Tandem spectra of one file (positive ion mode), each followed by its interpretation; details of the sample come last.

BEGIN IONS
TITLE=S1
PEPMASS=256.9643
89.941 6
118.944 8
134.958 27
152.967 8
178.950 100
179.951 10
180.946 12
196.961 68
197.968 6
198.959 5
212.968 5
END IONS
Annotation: Likely inorganic or metal-containing ion. tR 0.8 min.

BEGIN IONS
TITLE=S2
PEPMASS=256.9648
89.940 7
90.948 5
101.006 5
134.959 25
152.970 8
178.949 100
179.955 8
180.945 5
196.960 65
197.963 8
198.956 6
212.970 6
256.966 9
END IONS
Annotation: Likely inorganic or metal-containing ion. tR 0.8 min.

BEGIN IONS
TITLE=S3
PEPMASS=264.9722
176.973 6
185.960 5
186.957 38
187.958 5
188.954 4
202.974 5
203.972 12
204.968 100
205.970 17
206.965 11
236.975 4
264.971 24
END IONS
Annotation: Likely inorganic or metal-containing ion. tR 0.8 min.

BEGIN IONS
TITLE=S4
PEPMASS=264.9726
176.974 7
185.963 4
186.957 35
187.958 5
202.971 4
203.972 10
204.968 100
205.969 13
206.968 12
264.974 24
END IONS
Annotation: Likely inorganic or metal-containing ion. tR 0.8 min.

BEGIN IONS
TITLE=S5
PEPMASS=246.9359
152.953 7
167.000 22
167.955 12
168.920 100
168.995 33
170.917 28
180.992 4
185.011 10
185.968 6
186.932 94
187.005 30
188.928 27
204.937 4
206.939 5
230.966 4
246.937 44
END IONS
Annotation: Likely inorganic or metal-containing ion. tR 0.8 min.

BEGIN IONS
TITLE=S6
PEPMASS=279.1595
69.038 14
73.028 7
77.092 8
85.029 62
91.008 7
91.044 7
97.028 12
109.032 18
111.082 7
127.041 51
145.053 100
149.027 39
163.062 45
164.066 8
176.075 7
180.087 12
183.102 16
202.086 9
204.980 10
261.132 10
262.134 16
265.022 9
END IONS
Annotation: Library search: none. Tentative formulas, best first: C10H24N4O3P+ (score 0.15, explains 56%). Mass differences fit NH3 to 262.134. Fragments with one fitting formula: 111.082 C7H11O+, 85.029 C4H5O2+, 73.028 C3H5O2+. tR 0.9 min.

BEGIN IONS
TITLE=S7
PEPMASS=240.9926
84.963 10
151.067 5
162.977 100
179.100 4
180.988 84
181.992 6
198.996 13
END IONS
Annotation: Likely inorganic or metal-containing ion. tR 0.9 min.

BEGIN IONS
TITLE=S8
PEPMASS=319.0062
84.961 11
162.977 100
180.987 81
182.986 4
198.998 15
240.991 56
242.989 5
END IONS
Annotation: Likely inorganic or metal-containing ion. tR 0.9 min.

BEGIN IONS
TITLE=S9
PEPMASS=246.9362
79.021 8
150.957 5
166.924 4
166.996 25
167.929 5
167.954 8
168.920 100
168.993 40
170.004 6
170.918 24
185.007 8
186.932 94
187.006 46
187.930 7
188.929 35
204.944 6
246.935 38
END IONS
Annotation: Likely inorganic or metal-containing ion. tR 0.9 min.

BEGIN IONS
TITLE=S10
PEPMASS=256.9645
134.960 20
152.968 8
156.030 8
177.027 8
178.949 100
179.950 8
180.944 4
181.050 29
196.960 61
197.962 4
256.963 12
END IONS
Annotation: Likely inorganic or metal-containing ion. tR 1.0 min.

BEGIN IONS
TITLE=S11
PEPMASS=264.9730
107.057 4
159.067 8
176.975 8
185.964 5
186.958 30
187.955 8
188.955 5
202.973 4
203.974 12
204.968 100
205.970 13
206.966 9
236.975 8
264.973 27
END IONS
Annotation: Likely inorganic or metal-containing ion. tR 1.1 min.

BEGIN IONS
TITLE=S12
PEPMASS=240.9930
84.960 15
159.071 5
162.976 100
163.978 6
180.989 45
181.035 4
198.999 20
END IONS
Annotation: Likely inorganic or metal-containing ion. tR 1.1 min.

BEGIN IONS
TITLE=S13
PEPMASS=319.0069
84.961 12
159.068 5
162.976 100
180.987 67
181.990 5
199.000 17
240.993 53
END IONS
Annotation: Likely inorganic or metal-containing ion. tR 1.1 min.

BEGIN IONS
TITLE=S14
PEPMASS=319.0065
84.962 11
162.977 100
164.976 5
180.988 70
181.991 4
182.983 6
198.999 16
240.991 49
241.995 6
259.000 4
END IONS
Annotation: Likely inorganic or metal-containing ion. tR 1.1 min.

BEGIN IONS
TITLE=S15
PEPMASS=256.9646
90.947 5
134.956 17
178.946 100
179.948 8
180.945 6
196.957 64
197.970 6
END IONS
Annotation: Likely inorganic or metal-containing ion. tR 1.2 min.

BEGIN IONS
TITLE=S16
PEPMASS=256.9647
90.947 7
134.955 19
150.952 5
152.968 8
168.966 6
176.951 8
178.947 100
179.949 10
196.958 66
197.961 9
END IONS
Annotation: Likely inorganic or metal-containing ion. tR 1.3 min.

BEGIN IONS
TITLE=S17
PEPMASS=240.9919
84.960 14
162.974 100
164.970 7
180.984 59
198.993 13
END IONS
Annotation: Likely inorganic or metal-containing ion. tR 1.3 min.

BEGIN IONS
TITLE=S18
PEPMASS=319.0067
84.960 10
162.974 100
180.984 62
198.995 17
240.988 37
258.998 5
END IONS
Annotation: Likely inorganic or metal-containing ion. tR 1.3 min.

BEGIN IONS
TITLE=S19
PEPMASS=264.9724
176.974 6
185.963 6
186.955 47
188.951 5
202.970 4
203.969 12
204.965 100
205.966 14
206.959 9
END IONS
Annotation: Likely inorganic or metal-containing ion. tR 1.3 min.

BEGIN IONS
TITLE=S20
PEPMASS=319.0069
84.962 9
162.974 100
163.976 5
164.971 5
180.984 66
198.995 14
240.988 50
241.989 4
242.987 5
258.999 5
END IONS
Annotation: Likely inorganic or metal-containing ion. tR 1.4 min.

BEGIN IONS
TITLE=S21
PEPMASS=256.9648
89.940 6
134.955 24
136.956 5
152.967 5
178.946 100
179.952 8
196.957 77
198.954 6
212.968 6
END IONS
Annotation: Likely inorganic or metal-containing ion. tR 1.5 min.

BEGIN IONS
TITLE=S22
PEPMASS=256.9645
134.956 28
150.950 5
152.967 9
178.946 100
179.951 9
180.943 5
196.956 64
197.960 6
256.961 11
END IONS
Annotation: Likely inorganic or metal-containing ion. tR 1.5 min.

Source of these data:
Acquired on: Maxis II HD Bruker q-TOF
Study design: A spectral library dataset of NIH natural products plate 15 acquired with different MS/MS precursor filtering (isolation) windows from 0.5 to 10 Da. The design tests how window width affects acquisition; blanks are included.
Sample metadata: method: filtering window 4 Da; material: NIH natural products library plate 15
Project: Filtering window from 0.5 to 10 Da - NIH natural products plate 15
